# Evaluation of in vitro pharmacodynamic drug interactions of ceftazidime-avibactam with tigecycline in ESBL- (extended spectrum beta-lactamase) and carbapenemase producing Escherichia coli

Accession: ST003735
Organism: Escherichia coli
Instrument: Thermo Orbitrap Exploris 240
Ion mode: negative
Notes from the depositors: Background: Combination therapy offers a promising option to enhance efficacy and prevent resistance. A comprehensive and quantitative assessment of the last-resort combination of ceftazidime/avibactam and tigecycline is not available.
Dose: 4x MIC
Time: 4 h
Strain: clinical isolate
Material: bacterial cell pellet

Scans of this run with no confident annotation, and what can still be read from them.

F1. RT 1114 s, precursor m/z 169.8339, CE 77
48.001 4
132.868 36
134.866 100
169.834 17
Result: Reads as inorganic or metal-containing ion. This scan alone may not settle the call. (p = 0.78)

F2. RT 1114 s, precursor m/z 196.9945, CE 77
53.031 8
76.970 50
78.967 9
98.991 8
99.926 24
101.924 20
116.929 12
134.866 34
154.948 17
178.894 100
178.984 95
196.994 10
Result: Reads as inorganic or metal-containing ion. (p = 0.80) The spectrum may be mixed.

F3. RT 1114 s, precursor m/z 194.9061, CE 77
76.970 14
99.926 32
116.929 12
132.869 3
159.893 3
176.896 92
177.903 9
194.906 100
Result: Reads as inorganic or metal-containing ion. (p = 0.80)

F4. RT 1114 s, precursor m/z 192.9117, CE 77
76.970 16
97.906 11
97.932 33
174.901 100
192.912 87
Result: Reads as inorganic or metal-containing ion. This scan alone may not settle the call. (p = 0.78)

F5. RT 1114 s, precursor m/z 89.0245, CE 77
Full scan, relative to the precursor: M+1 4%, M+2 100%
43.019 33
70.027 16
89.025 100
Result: Composition C3H5O3-; not identified further. This scan alone may not settle the call. (p = 0.98).
Peak formulas, by exact mass: m/z 89.025 precursor | m/z 43.019 C2H3O- (loss of CH2O2)

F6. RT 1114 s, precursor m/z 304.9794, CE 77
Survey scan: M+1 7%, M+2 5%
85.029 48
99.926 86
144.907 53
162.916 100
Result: Reads as inorganic or metal-containing ion. (p = 0.80)

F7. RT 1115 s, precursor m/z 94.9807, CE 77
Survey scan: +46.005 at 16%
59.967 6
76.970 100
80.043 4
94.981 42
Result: CH3O3S-; most likely CH4O3S as [M-H]-. No structure assigned. This scan alone may not settle the call. (p = 0.72).
Peak formulas, by exact mass: m/z 94.981 precursor | m/z 76.970 CHO2S- (loss of H2O)
Structure candidates for CH4O3S [M-H]-, most likely first: Methanesulfonic acid, CS(=O)(=O)O: 0.29 | C=S(=O)(O)O: 0.05 | hydroxymethanesulfinic acid, O=S(O)CO: 0.03 | none of these: 0.63

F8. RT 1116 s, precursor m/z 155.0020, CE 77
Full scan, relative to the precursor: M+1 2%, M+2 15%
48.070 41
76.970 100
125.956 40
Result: Ion formula probably C3H7O5S-. (p = 0.63).
Peak formulas, by exact mass: m/z 76.970 CHO2S- (loss of C2H6O3)

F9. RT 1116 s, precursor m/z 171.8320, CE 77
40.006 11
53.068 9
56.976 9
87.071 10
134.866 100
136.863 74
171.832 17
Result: Reads as inorganic or metal-containing ion. This scan alone may not settle the call. (p = 0.78)

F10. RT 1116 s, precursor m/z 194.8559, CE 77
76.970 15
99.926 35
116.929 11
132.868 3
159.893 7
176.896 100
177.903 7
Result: Reads as inorganic or metal-containing ion. (p = 0.80) The spectrum may be mixed.

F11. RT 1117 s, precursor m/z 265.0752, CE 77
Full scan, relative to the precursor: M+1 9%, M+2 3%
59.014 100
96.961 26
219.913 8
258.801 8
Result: C10H17O6S-; most likely C10H18O6S as [M-H]-. No structure assigned. (p = 0.71).
Peak formulas, by exact mass: m/z 96.961 HO4S- (loss of C10H16O2) | m/z 59.014 C2H3O2-

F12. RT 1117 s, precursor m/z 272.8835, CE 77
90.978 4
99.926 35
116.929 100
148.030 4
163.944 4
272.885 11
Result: Reads as inorganic or metal-containing ion. (p = 0.65)

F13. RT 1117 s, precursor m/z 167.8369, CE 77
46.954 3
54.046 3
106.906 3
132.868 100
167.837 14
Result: Reads as inorganic or metal-containing ion. (p = 0.65)

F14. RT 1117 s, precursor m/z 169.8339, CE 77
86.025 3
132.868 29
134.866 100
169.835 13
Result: Reads as inorganic or metal-containing ion. This scan alone may not settle the call. (p = 0.78)

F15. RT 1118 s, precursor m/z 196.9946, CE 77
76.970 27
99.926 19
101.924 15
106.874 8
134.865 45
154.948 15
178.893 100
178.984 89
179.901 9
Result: Reads as inorganic or metal-containing ion. (p = 0.80) The spectrum may be mixed.

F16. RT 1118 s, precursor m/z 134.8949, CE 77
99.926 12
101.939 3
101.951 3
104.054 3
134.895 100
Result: Reads as inorganic or metal-containing ion. This scan alone may not settle the call. (p = 0.78)
